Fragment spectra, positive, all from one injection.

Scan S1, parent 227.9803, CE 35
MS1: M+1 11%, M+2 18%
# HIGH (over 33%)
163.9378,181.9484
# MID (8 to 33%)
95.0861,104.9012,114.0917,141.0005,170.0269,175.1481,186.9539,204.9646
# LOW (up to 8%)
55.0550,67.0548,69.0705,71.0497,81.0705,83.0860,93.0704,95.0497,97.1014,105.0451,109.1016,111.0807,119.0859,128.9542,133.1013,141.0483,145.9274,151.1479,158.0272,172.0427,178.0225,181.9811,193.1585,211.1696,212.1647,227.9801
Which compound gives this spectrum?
No confident match or formula. RT = 8.6 min

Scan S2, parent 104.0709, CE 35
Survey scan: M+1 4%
# HIGH (over 33%)
58.0659 [C3H8N+ loss of CH2O2],86.0606 [C4H8NO+ loss of H2O],104.0710 [C4H10NO2+ precursor]
# MID (8 to 33%)
57.0343 [C3H5O+ loss of CH5NO]
# LOW (up to 8%)
62.9297,62.9507
What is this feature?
Tentatively 3-aminoisobutanoic acid, CC(CN)C(=O)O or a related isomer (C4H9NO2, [M+H]+). Estimated probability 0.57. RT = 8.6 min.
Structure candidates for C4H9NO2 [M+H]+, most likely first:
  0.35 3-aminoisobutanoic acid, CC(CN)C(=O)O
  0.65 something else

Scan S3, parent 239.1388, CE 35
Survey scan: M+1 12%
# HIGH (over 33%)
192.9895,193.1337 [C11H17N2O+ loss of CH2O2],211.0000,239.1390 [C12H19N2O3+ precursor]
# MID (8 to 33%)
56.0503 [C3H6N+],148.1122 [C10H14N+ loss of C2H5NO3],164.1072 [C10H14NO+ loss of C2H5NO2],165.1388 [C10H17N2+ loss of C2H2O3],176.1071 [C11H14NO+ loss of CH5NO2],212.1282 [C11H18NO3+ loss of HCN],215.9725,216.0054,221.1285 [C12H17N2O2+ loss of H2O],234.0159
# LOW (up to 8%)
64.0752,75.9346,75.9974,83.0681,84.0813,88.0397,89.0602,93.9406,110.0604,123.1171,124.1121,128.0709,133.0860,136.1121,149.0962,150.1276,166.1227 [C10H16NO+ loss of C2H3NO2],170.8274,174.9789,194.1175 [C11H16NO2+ loss of CH3NO],214.9705,218.8382
What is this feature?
Tentative composition C12H19N2O3+. Estimated probability 0.71. RT = 8.6 min

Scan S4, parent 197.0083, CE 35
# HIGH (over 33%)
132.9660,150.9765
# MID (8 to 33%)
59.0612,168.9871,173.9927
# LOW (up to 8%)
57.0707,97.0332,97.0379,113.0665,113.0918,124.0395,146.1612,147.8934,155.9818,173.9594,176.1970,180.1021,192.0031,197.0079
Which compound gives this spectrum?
Likely inorganic or metal-containing ion. Estimated probability 0.80. The spectrum may be mixed. RT = 8.7 min

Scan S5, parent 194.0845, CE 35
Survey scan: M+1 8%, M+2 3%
# HIGH (over 33%)
72.0815 [C4H10N+],194.0846 [C7H16NO3S+ precursor]
# MID (8 to 33%)
123.0112 [C3H7O3S+ loss of C4H9N],135.0441
# LOW (up to 8%)
58.0659 [C3H8N+],59.0500,70.0659,71.0737,84.0814,107.0496,141.0216,147.0806,149.0600,164.0375
What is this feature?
Tentative composition C7H16NO3S+. Estimated probability 0.77. RT = 8.7 min

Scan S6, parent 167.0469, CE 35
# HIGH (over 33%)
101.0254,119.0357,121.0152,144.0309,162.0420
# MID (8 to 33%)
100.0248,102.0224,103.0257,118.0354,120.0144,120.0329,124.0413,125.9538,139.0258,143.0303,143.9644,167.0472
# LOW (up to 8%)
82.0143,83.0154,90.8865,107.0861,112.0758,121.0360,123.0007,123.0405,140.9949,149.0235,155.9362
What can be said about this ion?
Tentative composition C7H12KO2+. Another ion of the same compound would help confirm this. Much of the strong signal is not assigned to this ion. The spectrum may be mixed. RT = 8.7 min

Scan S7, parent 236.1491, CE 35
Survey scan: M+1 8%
# HIGH (over 33%)
236.1490 [C10H22NO5+ precursor]
# LOW (up to 8%)
57.0342 [C3H5O+],58.0659 [C3H8N+],59.0737,60.0815 [C3H10N+ protonated trimethylamine],75.0447 [C3H7O2+],85.0289 [C4H5O2+],87.0446 [C4H7O2+],96.0811 [C6H10N+],105.0550 [C4H9O3+ (*COCC(O)CO)],114.0916 [C6H12NO+],131.0704 [C6H11O3+],144.1018 [C7H14NO2+ (*CCC(C(=O)[O-])[N+](C)(C)C)],209.1647
What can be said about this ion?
Likely C[N+](C)(C)C(CCOCC(O)CO)C(=O)[O-] (C10H21NO5, [M+H]+). Likely class: Carboxylic acids and derivatives. Estimated probability 0.74. RT = 8.7 min.
Structure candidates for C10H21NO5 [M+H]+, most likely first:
  0.74 C[N+](C)(C)C(CCOCC(O)CO)C(=O)[O-]
  0.26 something else

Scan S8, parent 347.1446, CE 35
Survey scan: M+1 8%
# HIGH (over 33%)
347.1446 [C14H23N2O8+ precursor]
# MID (8 to 33%)
269.1131 [C12H17N2O5+ loss of C2H6O3],288.1312
# LOW (up to 8%)
124.8972,126.8953,152.0707 [C8H10NO2+],168.0652 [C8H10NO3+],180.0656 [C9H10NO3+],184.0843 [C8H12N2O3+•],185.0923 [C8H13N2O3+],193.0968 [C10H13N2O2+],197.0921 [C9H13N2O3+],209.0916,210.1000 [C10H14N2O3+•],213.0869 [C9H13N2O4+],214.0707 [C9H12NO5+],227.1026 [C10H15N2O4+],228.1102 [C10H16N2O4+•],229.1181 [C10H17N2O4+],239.1028 [C11H15N2O4+],244.1051 [C10H16N2O5+•],245.0892 [C10H15NO6+•],255.0974 [C11H15N2O5+ loss of C3H8O3],257.1130 [C11H17N2O5+ loss of C3H6O3],258.1209 [C11H18N2O5+•],268.1056 [C12H16N2O5+•],270.1208 [C12H18N2O5+•],278.8383,279.0975 [C13H15N2O5+ loss of CH8O3],296.1001,301.1024,301.8547,314.1105,317.1342 [C13H21N2O7+ loss of CH2O],330.2791,332.1210
Which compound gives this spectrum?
Likely formula C14H22N2O8 ([M+H]+, ion C14H23N2O8+). Likely class: Carboxylic acids and derivatives. Estimated probability 0.99. RT = 8.7 min.
Structure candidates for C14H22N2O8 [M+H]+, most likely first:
  0.12 Porphyra-334, COC1=C(NC(C(=O)O)C(C)O)CC(O)(CO)CC1=NCC(=O)O
  0.88 something else

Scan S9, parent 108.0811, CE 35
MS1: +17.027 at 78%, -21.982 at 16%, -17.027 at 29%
# HIGH (over 33%)
108.0811 [C7H10N+ precursor]
# LOW (up to 8%)
51.0148,67.0551 [C5H7+ loss of C2H3N]
Best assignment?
Tentative composition C7H10N+. May be an in-source fragment. Estimated probability 0.84. RT = 8.7 min

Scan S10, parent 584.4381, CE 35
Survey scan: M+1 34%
# HIGH (over 33%)
114.0916 [C6H12NO+ (*C(=O)CCCCCN)],584.4380 [C30H58N5O6+ precursor]
# MID (8 to 33%)
96.0813 [C6H10N+],209.1652 [C12H21N2O+],227.1758 [C12H23N2O2+ (*C(=O)CCCCCNC(=O)CCCCCN)],228.1594 [C12H22NO3+ (*CCCCCC(=O)NCCCCCC(=O)O)],471.3547 [C24H47N4O5+ (*NCCCCCC(=O)NCCCCCC(=O)NCCCCCC(=O)NCCCCCC(=O)O)],566.4289 [C30H56N5O5+ loss of H2O]
# LOW (up to 8%)
65.0839,69.0705 [C5H9+],73.0915,85.8699,95.9432,113.1077 [C6H13N2+],132.1018 [C6H14NO2+ (*NCCCCCC(=O)O)],182.0099,245.1864 [C12H25N2O3+ (*NCCCCCC(=O)NCCCCCC(=O)O)],277.8656,322.2496 [C18H32N3O2+],340.2601 [C18H34N3O3+ (*C(=O)CCCCCNC(=O)CCCCCNC(=O)CCCCCN)],341.2444 [C18H33N2O4+ (*CCCCCC(=O)NCCCCCC(=O)NCCCCCC(=O)O)],358.2701 [C18H36N3O4+ (*NCCCCCC(=O)NCCCCCC(=O)NCCCCCC(=O)O)],367.0849,453.3446 [C24H45N4O4+ (*C(=O)CCCCCNC(=O)CCCCCNC(=O)CCCCCNC(=O)CCCCCN)],469.9785,493.4866
Annotation?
Likely NCCCCCC(=O)NCCCCCC(=O)NCCCCCC(=O)NCCCCCC(=O)NCCCCCC(=O)O (C30H57N5O6, [M+H]+). Likely class: Fatty Acyls. Estimated probability 0.78. RT = 8.7 min.
Structure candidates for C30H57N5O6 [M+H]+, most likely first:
  0.78 NCCCCCC(=O)NCCCCCC(=O)NCCCCCC(=O)NCCCCCC(=O)NCCCCCC(=O)O
  0.22 something else

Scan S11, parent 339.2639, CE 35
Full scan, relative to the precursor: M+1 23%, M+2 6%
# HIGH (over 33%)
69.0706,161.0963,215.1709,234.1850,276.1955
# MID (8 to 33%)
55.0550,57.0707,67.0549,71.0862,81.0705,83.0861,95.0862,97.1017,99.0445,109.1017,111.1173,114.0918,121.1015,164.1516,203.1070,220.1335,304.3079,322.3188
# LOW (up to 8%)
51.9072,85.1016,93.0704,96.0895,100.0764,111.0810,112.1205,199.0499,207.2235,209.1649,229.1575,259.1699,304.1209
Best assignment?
Small ions: 121.1015 C9H13+, 114.0918 C6H12NO+, 111.1173 C8H15+, 111.0810 C7H11O+, 109.1017 C8H13+, 100.0764 C5H10NO+, 99.0445 C5H7O2+, 97.1017 C7H13+, 95.0862 C7H11+, 93.0704 C7H9+, 85.1016 C6H13+, 83.0861 C6H11+, 81.0705 C6H9+, 71.0862 C5H11+, 69.0706 C5H9+, 67.0549 C5H7+. RT = 8.7 min

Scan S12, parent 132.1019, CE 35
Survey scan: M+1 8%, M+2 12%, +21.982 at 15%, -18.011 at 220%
# HIGH (over 33%)
75.0447 [C3H7O2+ loss of C3H7N],86.0970 [C5H12N+ loss of CH2O2],132.1019 [C6H14NO2+ precursor]
# MID (8 to 33%)
114.0554,130.0838
What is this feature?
Likely formula C6H13NO2 ([M+H]+, ion C6H14NO2+). Likely class: Carboxylic acids and derivatives. Estimated probability 0.78. RT = 8.7 min.
Structure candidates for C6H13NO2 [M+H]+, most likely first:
  0.17 Leucine, CC(C)CC(N)C(=O)O
  0.04 [(1S)-1-aminopropyl] propanoate, CCC(=O)OC(N)CC
  0.03 4,4-dimethoxybutan-1-imine, COC(CCC=N)OC
  0.76 something else

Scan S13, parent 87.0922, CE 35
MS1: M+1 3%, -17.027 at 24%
# HIGH (over 33%)
70.0658 [C4H8N+ loss of NH3]
# MID (8 to 33%)
87.0923 [C4H11N2+ precursor]
# LOW (up to 8%)
53.0394,58.0659
Best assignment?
Likely formula C4H10N2 ([M+H]+, ion C4H11N2+). Estimated probability 0.85. RT = 8.8 min.
Structure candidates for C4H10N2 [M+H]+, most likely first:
  0.11 2-methylprop-1-ene-1,1-diamine, CC(C)=C(N)N
  0.04 1-imino-2-methylpropan-2-amine, CC(C)(N)C=N
  0.04 but-3-ene-1,1-diamine, C=CCC(N)N
  0.04 2-(methylideneamino)propan-2-amine, C=NC(C)(C)N
  0.03 pyrrolidin-3-amine, NC1CCNC1
  0.74 something else

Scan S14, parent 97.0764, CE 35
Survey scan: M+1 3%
# HIGH (over 33%)
97.0764 [C5H9N2+ precursor]
# LOW (up to 8%)
56.0502 [C3H6N+ loss of C2H3N],56.9655,70.0658 [C4H8N+ loss of HCN]
Annotation?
Tentative composition C5H9N2+. Estimated probability 0.59. RT = 8.8 min

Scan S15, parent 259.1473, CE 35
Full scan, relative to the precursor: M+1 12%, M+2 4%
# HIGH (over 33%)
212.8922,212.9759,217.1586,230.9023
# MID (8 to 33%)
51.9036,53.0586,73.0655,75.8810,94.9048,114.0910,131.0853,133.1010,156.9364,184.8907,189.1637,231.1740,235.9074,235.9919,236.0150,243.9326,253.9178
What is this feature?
Small ions: 133.1010 C10H13+, 73.0655 C4H9O+. RT = 8.8 min

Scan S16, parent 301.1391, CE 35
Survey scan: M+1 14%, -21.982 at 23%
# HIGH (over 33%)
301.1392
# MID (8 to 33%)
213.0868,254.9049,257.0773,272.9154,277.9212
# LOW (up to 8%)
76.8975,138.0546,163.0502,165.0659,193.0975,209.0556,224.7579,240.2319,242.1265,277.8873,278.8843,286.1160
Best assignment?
Likely formula C13H20N2O6 ([M+H]+, ion C13H21N2O6+). RT = 8.8 min

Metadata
Instrument: Q Exactive
Preparation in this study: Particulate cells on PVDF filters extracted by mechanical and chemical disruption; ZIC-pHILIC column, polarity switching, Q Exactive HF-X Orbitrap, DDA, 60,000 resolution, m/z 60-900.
Material: marine particulate matter on filter
Latitude and longitude as deposited: 48.15 N, 123.01 W
Time: 0 hours
Setting: Puget Sound seawater, 8 m depth, summer
Treatment: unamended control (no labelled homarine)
Method: HILIC positive mode DDA
Project: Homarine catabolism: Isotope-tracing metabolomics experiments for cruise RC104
